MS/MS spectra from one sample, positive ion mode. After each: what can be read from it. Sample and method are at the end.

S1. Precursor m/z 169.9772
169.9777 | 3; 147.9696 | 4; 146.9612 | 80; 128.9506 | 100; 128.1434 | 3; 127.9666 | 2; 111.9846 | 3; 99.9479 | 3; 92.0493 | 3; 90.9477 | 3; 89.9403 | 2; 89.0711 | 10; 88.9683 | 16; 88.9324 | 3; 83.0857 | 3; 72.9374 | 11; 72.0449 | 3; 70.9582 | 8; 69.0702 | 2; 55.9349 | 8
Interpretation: Likely inorganic or metal-containing ion. (p = 0.80). Retention 465 s.

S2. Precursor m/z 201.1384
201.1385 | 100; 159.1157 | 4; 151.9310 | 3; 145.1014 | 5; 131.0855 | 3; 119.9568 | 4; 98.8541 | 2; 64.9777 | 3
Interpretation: Composition C13H17N2+; not identified further. This scan alone may not settle the call. Retention 465 s.

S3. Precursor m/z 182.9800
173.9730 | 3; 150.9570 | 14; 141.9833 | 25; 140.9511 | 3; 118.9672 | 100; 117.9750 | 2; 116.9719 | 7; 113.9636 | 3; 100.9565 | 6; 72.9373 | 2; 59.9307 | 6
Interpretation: Likely inorganic or metal-containing ion. (p = 0.80). Retention 470 s.

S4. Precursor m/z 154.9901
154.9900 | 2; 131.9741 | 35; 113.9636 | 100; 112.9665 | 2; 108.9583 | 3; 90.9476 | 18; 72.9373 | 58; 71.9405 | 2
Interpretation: Likely inorganic or metal-containing ion. (p = 0.80). Retention 473 s.

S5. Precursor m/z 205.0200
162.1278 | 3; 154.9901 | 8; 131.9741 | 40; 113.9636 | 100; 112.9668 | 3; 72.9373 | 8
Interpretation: Likely inorganic or metal-containing ion. (p = 0.80). Retention 476 s.

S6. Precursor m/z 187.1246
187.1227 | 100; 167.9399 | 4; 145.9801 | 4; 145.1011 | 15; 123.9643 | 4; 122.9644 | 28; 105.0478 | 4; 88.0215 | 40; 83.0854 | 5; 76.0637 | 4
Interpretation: Fragments with one fitting formula: 145.1011 C11H13+, 83.0854 C6H11+. Retention 478 s.

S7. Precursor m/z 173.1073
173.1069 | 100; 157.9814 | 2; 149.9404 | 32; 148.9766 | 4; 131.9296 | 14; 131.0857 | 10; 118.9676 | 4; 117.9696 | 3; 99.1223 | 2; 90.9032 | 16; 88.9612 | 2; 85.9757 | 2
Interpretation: Likely inorganic or metal-containing ion. (p = 0.80). Retention 480 s.

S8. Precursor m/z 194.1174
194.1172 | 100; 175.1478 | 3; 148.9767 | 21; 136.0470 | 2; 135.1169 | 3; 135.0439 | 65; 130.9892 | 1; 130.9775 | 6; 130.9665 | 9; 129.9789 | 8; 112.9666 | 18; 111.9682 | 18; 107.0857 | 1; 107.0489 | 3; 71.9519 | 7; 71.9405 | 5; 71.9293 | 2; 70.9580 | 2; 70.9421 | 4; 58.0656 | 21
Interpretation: C11H16NO2+; most likely C11H16NO2 as [M]+. No structure assigned. (p = 0.75). Retention 482 s.
Annotated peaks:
  m/z 58.0656 C3H8N+
  m/z 107.0489 C7H7O+ loss of C4H9NO
  m/z 135.0439 C8H7O2+ loss of C3H9N
  m/z 194.1172 C11H16NO2+ precursor
Possible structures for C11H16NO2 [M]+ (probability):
  (4-carboxyphenyl)methyl-trimethylazanium, C[N+](C)(C)Cc1ccc(C(=O)O)cc1 53%
  not listed 47%

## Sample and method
Species: Rattus norvegicus
Instrument: Q Exactive
Study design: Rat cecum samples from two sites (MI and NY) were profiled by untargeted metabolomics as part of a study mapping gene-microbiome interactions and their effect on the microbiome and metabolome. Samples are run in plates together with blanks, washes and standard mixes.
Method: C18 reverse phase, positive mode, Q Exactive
Material: cecum
Setting: site MI
Extract: 50% MeOH
Title: CMI - SEED - Cecum Metabolomics
Accession: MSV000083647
